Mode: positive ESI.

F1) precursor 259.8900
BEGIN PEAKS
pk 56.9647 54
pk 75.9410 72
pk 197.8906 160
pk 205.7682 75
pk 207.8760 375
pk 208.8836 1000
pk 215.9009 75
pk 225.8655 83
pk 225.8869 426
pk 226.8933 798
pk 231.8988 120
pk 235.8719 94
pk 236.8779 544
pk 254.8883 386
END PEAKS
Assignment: Likely inorganic or metal-containing ion. Confidence 0.80. Elutes at 11.9 min.

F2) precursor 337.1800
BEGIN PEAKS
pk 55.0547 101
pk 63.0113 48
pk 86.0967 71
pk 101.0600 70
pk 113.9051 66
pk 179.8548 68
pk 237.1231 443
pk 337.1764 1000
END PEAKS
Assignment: By mass alone: 101.0600 C5H9O2+, 86.0967 C5H12N+, 55.0547 C4H7+. Commonly read as 86.0967 (leucine or isoleucine immonium), though other structures fit. No confident formula. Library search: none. Elutes at 2.5 min.

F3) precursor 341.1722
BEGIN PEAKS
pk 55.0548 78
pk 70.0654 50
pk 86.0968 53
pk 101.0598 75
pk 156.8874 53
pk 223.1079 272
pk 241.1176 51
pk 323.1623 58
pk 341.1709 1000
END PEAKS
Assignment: Tentative composition C16H25N2O6+. Confidence 0.68. Elutes at 2.6 min.
Peaks: m/z 341.1709 C16H25N2O6+ precursor; m/z 241.1176 C11H17N2O4+; m/z 223.1079 C11H15N2O3+; m/z 101.0598 C5H9O2+; m/z 86.0968 C5H12N+; m/z 70.0654 C4H8N+; m/z 55.0548 C4H7+

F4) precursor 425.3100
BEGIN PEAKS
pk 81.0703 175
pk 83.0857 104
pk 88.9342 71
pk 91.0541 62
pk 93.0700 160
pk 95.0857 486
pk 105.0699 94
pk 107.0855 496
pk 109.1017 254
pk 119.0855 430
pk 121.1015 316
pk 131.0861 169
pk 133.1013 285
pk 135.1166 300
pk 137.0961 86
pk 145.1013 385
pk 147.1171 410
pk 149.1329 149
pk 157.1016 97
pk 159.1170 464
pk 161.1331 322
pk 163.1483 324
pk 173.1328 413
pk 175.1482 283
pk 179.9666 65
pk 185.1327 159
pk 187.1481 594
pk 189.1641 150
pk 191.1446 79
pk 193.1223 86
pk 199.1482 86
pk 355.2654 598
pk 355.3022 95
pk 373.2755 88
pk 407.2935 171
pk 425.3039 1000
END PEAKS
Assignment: By mass alone: 173.1328 C13H17+, 163.1483 C12H19+, 161.1331 C12H17+, 159.1170 C12H15+, 157.1016 C12H13+, 149.1329 C11H17+, 147.1171 C11H15+, 145.1013 C11H13+, 137.0961 C9H13O+, 135.1166 C10H15+, 133.1013 C10H13+, 131.0861 C10H11+, 121.1015 C9H13+, 119.0855 C9H11+, 109.1017 C8H13+, 107.0855 C8H11+, 105.0699 C8H9+, 95.0857 C7H11+, 93.0700 C7H9+, 91.0541 C7H7+, 83.0857 C6H11+, 81.0703 C6H9+. No confident formula. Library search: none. Elutes at 4.6 min.

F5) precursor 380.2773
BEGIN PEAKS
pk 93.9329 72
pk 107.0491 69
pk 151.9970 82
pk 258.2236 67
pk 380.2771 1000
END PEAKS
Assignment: The ion is C20H39NNaO4+. Another ion of the same compound would help confirm this. Elutes at 6.0 min.

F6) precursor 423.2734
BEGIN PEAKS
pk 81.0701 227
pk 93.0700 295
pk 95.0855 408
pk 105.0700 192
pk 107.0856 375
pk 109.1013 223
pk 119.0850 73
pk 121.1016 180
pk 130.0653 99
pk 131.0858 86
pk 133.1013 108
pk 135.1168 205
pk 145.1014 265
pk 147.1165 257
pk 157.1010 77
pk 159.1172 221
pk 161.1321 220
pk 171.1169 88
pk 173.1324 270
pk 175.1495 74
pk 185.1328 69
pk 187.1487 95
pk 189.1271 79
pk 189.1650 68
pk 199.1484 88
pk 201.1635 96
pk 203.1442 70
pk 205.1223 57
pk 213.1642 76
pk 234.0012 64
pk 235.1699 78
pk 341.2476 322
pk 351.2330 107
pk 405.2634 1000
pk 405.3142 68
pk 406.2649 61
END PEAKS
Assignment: The ion is C24H39O6+. This scan alone may not settle the call. Confidence 0.94. Elutes at 4.9 min.
Peaks: m/z 405.2634 C24H37O5+; m/z 351.2330 C24H31O2+; m/z 341.2476 C23H33O2+; m/z 235.1699 C15H23O2+; m/z 213.1642 C16H21+; m/z 205.1223 C13H17O2+; m/z 201.1635 C15H21+; m/z 199.1484 C15H19+; m/z 189.1271 C13H17O+; m/z 187.1487 C14H19+; m/z 185.1328 C14H17+; m/z 173.1324 C13H17+; m/z 171.1169 C13H15+; m/z 161.1321 C12H17+; m/z 159.1172 C12H15+; m/z 157.1010 C12H13+; m/z 147.1165 C11H15+; m/z 145.1014 C11H13+; m/z 135.1168 C10H15+; m/z 133.1013 C10H13+; m/z 131.0858 C10H11+; m/z 121.1016 C9H13+; m/z 119.0850 C9H11+; m/z 109.1013 C8H13+; m/z 107.0856 C8H11+; m/z 105.0700 C8H9+; m/z 95.0855 C7H11+; m/z 93.0700 C7H9+; m/z 81.0701 C6H9+

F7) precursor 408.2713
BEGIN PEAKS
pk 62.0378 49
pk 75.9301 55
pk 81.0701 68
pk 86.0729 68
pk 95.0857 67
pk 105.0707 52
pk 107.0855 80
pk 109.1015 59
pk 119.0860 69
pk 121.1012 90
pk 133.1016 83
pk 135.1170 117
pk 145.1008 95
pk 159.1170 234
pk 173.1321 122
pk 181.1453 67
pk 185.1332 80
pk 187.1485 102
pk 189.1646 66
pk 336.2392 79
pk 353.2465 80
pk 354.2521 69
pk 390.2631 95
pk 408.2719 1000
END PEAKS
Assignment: By mass alone: 173.1321 C13H17+, 159.1170 C12H15+, 145.1008 C11H13+, 135.1170 C10H15+, 133.1016 C10H13+, 121.1012 C9H13+, 119.0860 C9H11+, 109.1015 C8H13+, 107.0855 C8H11+, 95.0857 C7H11+, 81.0701 C6H9+. No confident formula. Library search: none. Elutes at 4.7 min.

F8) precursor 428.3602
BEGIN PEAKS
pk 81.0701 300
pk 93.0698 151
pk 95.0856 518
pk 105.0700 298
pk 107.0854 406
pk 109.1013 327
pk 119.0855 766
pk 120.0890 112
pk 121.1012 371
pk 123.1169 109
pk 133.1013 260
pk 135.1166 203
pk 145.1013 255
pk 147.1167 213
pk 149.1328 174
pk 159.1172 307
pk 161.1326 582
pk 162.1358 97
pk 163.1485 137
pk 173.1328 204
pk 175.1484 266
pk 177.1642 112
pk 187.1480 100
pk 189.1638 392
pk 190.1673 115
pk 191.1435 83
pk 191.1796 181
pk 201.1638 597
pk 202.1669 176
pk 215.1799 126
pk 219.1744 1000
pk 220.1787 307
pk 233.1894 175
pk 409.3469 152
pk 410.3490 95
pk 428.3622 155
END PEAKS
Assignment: The ion is C29H47O2+. Class: Prenol lipids. The selected precursor is its M+1 isotope peak. Confidence 0.97. Elutes at 5.9 min.

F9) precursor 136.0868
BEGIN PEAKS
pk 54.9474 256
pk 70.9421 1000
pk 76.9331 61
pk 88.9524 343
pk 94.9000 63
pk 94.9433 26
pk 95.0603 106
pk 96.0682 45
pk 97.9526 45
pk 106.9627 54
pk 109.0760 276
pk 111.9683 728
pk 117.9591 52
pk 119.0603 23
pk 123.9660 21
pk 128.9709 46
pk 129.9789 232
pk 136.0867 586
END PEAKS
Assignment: Tentative composition C7H10N3+. This scan alone may not settle the call. Much of the strong signal is not assigned to this ion. Elutes at 11.9 min.

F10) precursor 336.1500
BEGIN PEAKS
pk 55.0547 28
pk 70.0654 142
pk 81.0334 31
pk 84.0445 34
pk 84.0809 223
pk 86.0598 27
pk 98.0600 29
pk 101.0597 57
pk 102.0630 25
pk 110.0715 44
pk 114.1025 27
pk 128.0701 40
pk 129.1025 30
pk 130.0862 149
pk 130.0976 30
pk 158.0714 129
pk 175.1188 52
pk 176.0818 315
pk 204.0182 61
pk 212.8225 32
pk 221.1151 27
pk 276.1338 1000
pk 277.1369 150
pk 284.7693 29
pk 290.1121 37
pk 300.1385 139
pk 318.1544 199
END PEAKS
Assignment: By mass alone: 158.0714 C9H8N3+, 130.0862 C6H12NO2+, 101.0597 C5H9O2+, 84.0809 C5H10N+, 70.0654 C4H8N+. Commonly read as 84.0809 (lysine or pipecolate immonium), though other structures fit. No confident formula. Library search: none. Elutes at 0.3 min.

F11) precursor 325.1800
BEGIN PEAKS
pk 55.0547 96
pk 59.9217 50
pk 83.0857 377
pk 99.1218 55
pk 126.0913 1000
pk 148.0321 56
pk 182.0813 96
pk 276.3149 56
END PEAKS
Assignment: By mass alone: 126.0913 C7H12NO+, 83.0857 C6H11+, 55.0547 C4H7+. No confident formula. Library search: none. Elutes at 2.9 min.

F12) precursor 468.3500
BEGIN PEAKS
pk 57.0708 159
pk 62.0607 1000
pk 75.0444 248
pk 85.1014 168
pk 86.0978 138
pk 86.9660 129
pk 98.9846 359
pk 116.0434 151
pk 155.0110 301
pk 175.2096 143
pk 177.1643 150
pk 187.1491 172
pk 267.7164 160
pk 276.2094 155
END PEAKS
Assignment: By mass alone: 85.1014 C6H13+, 75.0444 C3H7O2+. No confident formula. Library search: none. Elutes at 7.0 min.

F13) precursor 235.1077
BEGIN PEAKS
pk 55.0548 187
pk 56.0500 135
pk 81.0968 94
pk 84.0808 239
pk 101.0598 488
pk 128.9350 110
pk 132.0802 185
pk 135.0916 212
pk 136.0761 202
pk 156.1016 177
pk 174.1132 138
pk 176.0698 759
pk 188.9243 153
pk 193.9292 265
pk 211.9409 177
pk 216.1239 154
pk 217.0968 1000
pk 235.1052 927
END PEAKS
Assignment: Neutral losses: H2O to 217.0968. By mass alone: 156.1016 C8H14NO2+, 136.0761 C8H10NO+, 135.0916 C8H11N2+, 101.0598 C5H9O2+, 84.0808 C5H10N+, 56.0500 C3H6N+, 55.0548 C4H7+. Commonly read as 136.0761 (tyrosine immonium), 84.0808 (lysine or pipecolate immonium), though other structures fit. No confident formula. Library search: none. Elutes at 0.6 min.

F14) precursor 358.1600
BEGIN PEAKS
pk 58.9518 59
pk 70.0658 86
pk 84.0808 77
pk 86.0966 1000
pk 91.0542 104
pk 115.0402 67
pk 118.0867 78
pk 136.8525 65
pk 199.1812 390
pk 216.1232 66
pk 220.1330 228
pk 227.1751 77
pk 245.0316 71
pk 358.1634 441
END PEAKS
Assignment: By mass alone: 118.0867 C5H12NO2+, 91.0542 C7H7+, 86.0966 C5H12N+, 84.0808 C5H10N+. Commonly read as 86.0966 (leucine or isoleucine immonium), though other structures fit. Tentative formulas, best first: C15H24N3O7+ (73% of fragment height). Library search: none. Elutes at 3.2 min.

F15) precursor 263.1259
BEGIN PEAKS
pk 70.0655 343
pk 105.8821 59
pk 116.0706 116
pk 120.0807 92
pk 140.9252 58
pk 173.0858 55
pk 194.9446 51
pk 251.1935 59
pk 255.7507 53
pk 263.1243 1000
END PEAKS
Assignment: By mass alone: 120.0807 C8H10N+, 116.0706 C5H10NO2+, 70.0655 C4H8N+. Commonly read as 120.0807 (phenylalanine immonium), 70.0655 (proline immonium), though other structures fit. No confident formula. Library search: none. Elutes at 2.9 min.

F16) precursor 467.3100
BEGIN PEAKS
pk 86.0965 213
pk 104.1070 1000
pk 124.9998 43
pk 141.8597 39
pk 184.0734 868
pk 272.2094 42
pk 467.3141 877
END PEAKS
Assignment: By mass alone: 104.1070 C5H14NO+, 86.0965 C5H12N+. Commonly read as 104.1070 (choline), though other structures fit. No confident formula. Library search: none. Elutes at 5.6 min.

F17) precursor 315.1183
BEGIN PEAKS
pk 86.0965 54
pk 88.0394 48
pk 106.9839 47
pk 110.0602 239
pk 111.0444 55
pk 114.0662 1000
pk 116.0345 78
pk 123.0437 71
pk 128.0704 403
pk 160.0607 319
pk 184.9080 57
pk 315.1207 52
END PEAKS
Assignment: By mass alone: 160.0607 C6H10NO4+, 128.0704 C6H10NO2+, 123.0437 C7H7O2+, 116.0345 C4H6NO3+, 114.0662 C4H8N3O+, 111.0444 C6H7O2+, 110.0602 C6H8NO+, 86.0965 C5H12N+. No confident formula. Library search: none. Elutes at 2.5 min.

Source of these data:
Species: Rattus
Mass spectrometer: Q Exactive
Preparation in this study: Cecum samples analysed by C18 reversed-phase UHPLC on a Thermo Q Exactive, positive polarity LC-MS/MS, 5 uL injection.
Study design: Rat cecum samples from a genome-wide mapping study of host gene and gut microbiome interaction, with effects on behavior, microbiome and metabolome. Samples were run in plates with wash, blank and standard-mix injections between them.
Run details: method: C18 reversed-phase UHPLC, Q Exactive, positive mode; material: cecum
Study: SEED - Rat Cecum
